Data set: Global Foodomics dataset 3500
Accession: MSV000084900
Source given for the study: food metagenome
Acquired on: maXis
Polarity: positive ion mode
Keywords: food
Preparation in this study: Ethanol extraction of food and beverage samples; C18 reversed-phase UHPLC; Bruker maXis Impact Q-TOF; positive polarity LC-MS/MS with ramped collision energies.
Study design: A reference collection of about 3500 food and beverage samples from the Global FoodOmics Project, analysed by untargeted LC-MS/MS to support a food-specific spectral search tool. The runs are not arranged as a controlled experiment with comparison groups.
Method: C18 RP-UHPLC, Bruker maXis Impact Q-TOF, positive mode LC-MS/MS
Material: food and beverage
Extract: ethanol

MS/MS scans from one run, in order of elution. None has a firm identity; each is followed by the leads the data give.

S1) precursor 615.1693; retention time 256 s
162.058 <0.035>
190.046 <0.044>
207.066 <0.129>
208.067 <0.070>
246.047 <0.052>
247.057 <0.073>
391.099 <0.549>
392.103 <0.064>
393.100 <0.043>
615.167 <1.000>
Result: Likely Disinapoyl Hexoside, COc1cc(C=CC(=O)OC2OC(CO)C(O)C(O)C2OC(=O)C=Cc2cc(OC)c(O)c(OC)c2)cc(OC)c1O or a close isomer (C28H32O14, [M+Na]+). Class: Cinnamic acids and derivatives. Estimated probability 0.85.
Peak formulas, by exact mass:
- 615.167 C28H32NaO14+ (precursor)
- 393.100 C13H22NaO12+
- 391.099 C17H20NaO9+
- 247.057 C11H12NaO5+
- 207.066 C11H11O4+
Possible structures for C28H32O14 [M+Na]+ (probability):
- Disinapoyl Hexoside, COc1cc(C=CC(=O)OC2OC(CO)C(O)C(O)C2OC(=O)C=Cc2cc(OC)c(O)c(OC)c2)cc(OC)c1O, p=0.27
- COc1cc(C=CC(=O)OC2OC(CO)C(O)C(OC(=O)C=Cc3cc(OC)c(O)c(OC)c3)C2O)cc(OC)c1O, p=0.08
- COc1cc(C=CC(=O)OCC2OC(OC(=O)C=Cc3cc(OC)c(O)c(OC)c3)C(O)C(O)C2O)cc(OC)c1O, p=0.07
- not listed, p=0.58

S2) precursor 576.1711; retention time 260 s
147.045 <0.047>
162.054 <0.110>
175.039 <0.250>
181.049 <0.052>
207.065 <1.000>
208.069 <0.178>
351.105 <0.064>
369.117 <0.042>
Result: Ion C27H30NO13+, likely [M+H]+ of C27H29NO13; structure open. Estimated probability 0.88.
Peak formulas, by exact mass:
- 369.117 C17H21O9+
- 207.065 C11H11O4+
- 181.049 C9H9O4+
- 175.039 C10H7O3+
- 162.054 C9H8NO2+

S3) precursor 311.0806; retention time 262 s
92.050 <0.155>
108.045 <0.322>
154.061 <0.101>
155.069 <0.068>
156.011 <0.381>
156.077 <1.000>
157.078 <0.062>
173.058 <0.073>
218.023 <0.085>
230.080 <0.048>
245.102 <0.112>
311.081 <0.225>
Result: [M+H]+ of C12H14N4O4S, probably Sulfadimethoxine, COc1cc(NS(=O)(=O)c2ccc(N)cc2)nc(OC)n1. Class: Benzene and substituted derivatives. Estimated probability 0.79.
Peak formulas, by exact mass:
- 311.081 C12H15N4O4S+ (precursor)
- 245.102 C12H13N4O2+ (loss of H2O2S)
- 218.023 C6H8N3O4S+ (loss of C6H7N)
- 156.077 C6H10N3O2+
- 156.011 C6H6NO2S+
- 154.061 C6H8N3O2+
- 108.045 C6H6NO+
- 92.050 C6H6N+
Possible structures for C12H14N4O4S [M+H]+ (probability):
- Sulfadimethoxine, COc1cc(NS(=O)(=O)c2ccc(N)cc2)nc(OC)n1, p=0.79
- sulphamoprine, COc1cc(OC)nc(NS(=O)(=O)c2ccc(N)cc2)n1, p=0.09
- Sulfadoxine, COc1ncnc(NS(=O)(=O)c2ccc(N)cc2)c1OC, p=0.05
- not listed, p=0.07

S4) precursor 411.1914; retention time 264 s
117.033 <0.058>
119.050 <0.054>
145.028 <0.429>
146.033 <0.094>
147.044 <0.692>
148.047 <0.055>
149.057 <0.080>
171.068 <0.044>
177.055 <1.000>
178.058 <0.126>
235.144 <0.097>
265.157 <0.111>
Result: [M+H]+ of C23H26N2O5, probably COc1cc(C=CC(=O)NCCCCNC(=O)C=Cc2ccc(O)cc2)ccc1O. Class: Cinnamic acids and derivatives. Estimated probability 0.72.
Peak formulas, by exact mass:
- 235.144 C13H19N2O2+
- 177.055 C10H9O3+ feruloyl acylium
- 147.044 C9H7O2+ coumaroyl acylium
- 145.028 C9H5O2+
- 119.050 C8H7O+
- 117.033 C8H5O+
Possible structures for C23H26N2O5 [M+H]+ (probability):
- COc1cc(C=CC(=O)NCCCCNC(=O)C=Cc2ccc(O)cc2)ccc1O, p=0.72
- Coumaroyl feruloylputrescine, COc1cc(C=CC(=O)N(CCCCN)C(=O)C=Cc2ccc(O)cc2)ccc1O, p=0.04
- not listed, p=0.24

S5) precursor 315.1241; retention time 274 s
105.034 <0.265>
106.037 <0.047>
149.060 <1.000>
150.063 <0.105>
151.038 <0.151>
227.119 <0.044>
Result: Likely Diethylene glycol dibenzoate, O=C(OCCOCCOC(=O)c1ccccc1)c1ccccc1 or a close isomer (C18H18O5, [M+H]+). Estimated probability 0.88.
Peak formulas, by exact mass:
- 149.060 C9H9O2+
- 105.034 C7H5O+
Possible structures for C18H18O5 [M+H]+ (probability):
- Diethylene glycol dibenzoate, O=C(OCCOCCOC(=O)c1ccccc1)c1ccccc1, p=0.42
- not listed, p=0.58

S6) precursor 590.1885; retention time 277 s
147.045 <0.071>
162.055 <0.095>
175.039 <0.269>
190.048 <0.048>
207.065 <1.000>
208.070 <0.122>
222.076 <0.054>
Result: Best ion formula, uncertain: C28H32NO13+. Estimated probability 0.79.
Peak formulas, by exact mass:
- 222.076 C11H12NO4+
- 207.065 C11H11O4+
- 175.039 C10H7O3+
- 162.055 C9H8NO2+
- 147.045 C9H7O2+

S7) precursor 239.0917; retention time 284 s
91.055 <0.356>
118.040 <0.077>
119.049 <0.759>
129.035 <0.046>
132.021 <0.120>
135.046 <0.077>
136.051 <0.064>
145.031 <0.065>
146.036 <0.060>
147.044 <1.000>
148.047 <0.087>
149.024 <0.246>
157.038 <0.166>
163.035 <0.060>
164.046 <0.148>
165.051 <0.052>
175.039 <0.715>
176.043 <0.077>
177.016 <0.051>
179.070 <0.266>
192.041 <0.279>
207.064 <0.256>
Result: Tentatively Methyl sinapate, COC(=O)C=Cc1cc(OC)c(O)c(OC)c1 (C12H14O5, [M+H]+). Class: Cinnamic acids and derivatives. Estimated probability 0.57.
Peak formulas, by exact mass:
- 192.041 C10H8O4+•
- 179.070 C10H11O3+ (loss of C2H4O2)
- 175.039 C10H7O3+ (loss of C2H8O2)
- 164.046 C9H8O3+•
- 149.024 C8H5O3+ (loss of C4H10O2)
- 147.044 C9H7O2+ (loss of C3H8O3)
- 119.049 C8H7O+
- 91.055 C7H7+
Possible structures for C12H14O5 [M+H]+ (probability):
- Methyl sinapate, COC(=O)C=Cc1cc(OC)c(O)c(OC)c1, p=0.57
- methyl 5-hydroxy-4-methoxy-2-(1-methoxyethenyl)benzoate, C=C(OC)c1cc(OC)c(O)cc1C(=O)OC, p=0.10
- not listed, p=0.33

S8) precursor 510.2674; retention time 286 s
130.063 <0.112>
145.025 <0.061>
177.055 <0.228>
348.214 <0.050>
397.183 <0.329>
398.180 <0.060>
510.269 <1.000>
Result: Losses from the precursor: C6H10O5 to 348.214. Formula candidates: C24H41NNaO9+ (score 0.45, explains 100%). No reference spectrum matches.

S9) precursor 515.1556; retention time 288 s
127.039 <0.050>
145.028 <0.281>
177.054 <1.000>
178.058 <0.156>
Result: Ion C26H27O11+, likely [M+H]+ of C26H26O11; structure open. Estimated probability 0.71.
Peak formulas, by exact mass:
- 177.054 C10H9O3+
- 145.028 C9H5O2+
- 127.039 C6H7O3+
Possible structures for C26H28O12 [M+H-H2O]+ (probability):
- COc1cc(C=CC(=O)OC2C(O)C(O)C(O)C(OC(=O)C=Cc3ccc(O)c(OC)c3)C2O)ccc1O, p=0.09
- COc1cc(C=CC(=O)OC2C(O)C(O)C(OC(=O)C=Cc3ccc(O)c(OC)c3)C(O)C2O)ccc1O, p=0.06
- not listed, p=0.85

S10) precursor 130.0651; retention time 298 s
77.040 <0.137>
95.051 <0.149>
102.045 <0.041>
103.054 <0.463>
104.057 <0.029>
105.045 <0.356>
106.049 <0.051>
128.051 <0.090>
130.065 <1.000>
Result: Best ion formula, uncertain: C9H8N+. May be an in-source fragment.

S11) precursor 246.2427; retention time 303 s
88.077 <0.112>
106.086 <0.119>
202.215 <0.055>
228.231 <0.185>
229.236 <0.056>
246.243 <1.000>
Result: Composition C14H32NO2+; not identified further. A better scan would help confirm this. Estimated probability 0.94.
Peak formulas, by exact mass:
- 246.243 C14H32NO2+ (precursor)
- 228.231 C14H30NO+ (loss of H2O)
- 106.086 C4H12NO2+
- 88.077 C4H10NO+
Possible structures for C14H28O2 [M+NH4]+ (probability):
- Myristic acid, CCCCCCCCCCCCCC(=O)O, p=0.27
- not listed, p=0.73

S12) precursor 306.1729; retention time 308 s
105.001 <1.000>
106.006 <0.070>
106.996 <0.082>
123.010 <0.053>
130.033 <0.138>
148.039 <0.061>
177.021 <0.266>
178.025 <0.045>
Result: Best ion formula, uncertain: C14H28NO4S+. Class: Carboxylic acids and derivatives. Estimated probability 0.69.
Peak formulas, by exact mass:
- 177.021 C6H9O4S+
- 130.033 C5H8NOS+
- 105.001 C3H5O2S+
Possible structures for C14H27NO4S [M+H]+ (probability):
- CCCCCCCCOC(=O)CCSCC(N)C(=O)O (in silico), p=0.10
- CCCCCC(CC)NC(CSCCC(=O)O)C(=O)O (in silico), p=0.04
- not listed, p=0.86

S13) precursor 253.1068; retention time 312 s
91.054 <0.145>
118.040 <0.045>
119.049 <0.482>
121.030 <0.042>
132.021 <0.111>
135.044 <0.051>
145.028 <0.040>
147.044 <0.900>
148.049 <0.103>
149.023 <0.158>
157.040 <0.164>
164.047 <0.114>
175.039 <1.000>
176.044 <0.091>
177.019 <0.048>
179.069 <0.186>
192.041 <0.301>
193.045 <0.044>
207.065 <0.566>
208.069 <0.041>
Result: Tentatively ethyl (E)-3-(4-hydroxy-3,5-dimethoxyphenyl)prop-2-enoate, CCOC(=O)C=Cc1cc(OC)c(O)c(OC)c1 (C13H16O5, [M+H]+). Class: Cinnamic acids and derivatives. Estimated probability 0.62.
Peak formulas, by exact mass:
- 207.065 C11H11O4+ (loss of C2H6O)
- 192.041 C10H8O4+•
- 179.069 C10H11O3+ (loss of C3H6O2)
- 175.039 C10H7O3+ (loss of C3H10O2)
- 164.047 C9H8O3+•
- 149.023 C8H5O3+
- 147.044 C9H7O2+
- 135.044 C8H7O2+
- 119.049 C8H7O+
- 91.054 C7H7+
Possible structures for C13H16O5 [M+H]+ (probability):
- ethyl (E)-3-(4-hydroxy-3,5-dimethoxyphenyl)prop-2-enoate, CCOC(=O)C=Cc1cc(OC)c(O)c(OC)c1, p=0.62
- not listed, p=0.38

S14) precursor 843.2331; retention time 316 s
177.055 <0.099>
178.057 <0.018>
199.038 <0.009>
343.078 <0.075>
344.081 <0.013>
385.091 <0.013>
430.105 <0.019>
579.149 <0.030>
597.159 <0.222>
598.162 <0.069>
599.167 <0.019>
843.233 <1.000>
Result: Tentatively COc1cc(C=CC(=O)OCC2OC(COC(C)=O)(OC3OC(COC(C)=O)C(O)C(O)C3OC(C)=O)C(OC(=O)C=Cc3ccc(O)c(OC)c3)C2O)ccc1O or a related isomer (C38H44O20, [M+Na]+). Class: Carboxylic acids and derivatives. Estimated probability 0.52.
Peak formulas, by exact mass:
- 843.233 C38H44NaO20+ (precursor)
- 343.078 C16H16NaO7+
- 199.038 C12H7O3+
- 177.055 C10H9O3+
Possible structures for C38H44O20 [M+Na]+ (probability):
- COc1cc(C=CC(=O)OCC2OC(COC(C)=O)(OC3OC(COC(C)=O)C(O)C(O)C3OC(C)=O)C(OC(=O)C=Cc3ccc(O)c(OC)c3)C2O)ccc1O, p=0.08
- COc1cc(C=CC(=O)OCC2OC(CO)(OC3OC(COC(C)=O)C(O)C(O)C3OC(C)=O)C(OC(=O)C=Cc3ccc(O)c(OC)c3)C2OC(C)=O)ccc1O (in silico), p=0.06
- COc1cc(C=CC(=O)OCC2OC(CO)(OC3OC(COC(C)=O)C(O)C(OC(C)=O)C3O)C(OC(=O)C=Cc3ccc(O)c(OC)c3)C2OC(C)=O)ccc1O (in silico), p=0.03
- not listed, p=0.83

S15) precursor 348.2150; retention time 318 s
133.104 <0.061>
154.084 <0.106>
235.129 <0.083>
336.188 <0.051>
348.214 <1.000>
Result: Best ion formula, uncertain: C18H31NNaO4+.
